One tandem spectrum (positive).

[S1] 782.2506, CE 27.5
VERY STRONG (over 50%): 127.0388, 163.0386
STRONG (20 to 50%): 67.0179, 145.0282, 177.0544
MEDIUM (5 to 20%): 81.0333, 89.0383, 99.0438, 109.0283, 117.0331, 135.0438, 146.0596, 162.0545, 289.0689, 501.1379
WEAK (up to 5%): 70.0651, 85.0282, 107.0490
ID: Ion C35H44NO19+, likely [M+NH4]+ of C35H40O19; structure open.
Annotated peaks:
501.1379: C25H25O11+
177.0544: C10H9O3+
163.0386: C9H7O3+
162.0545: C9H8NO2+
145.0282: C9H5O2+
135.0438: C8H7O2+
127.0388: C6H7O3+
117.0331: C8H5O+
109.0283: C6H5O2+
99.0438: C5H7O2+
89.0383: C7H5+
81.0333: C5H5O+
67.0179: C4H3O+

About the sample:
Species named by the depositors: Zea mays
Mass spectrometer: Q Exactive
Study: Reference metabolome of Zea mays, several tissues, redundant spectra removed
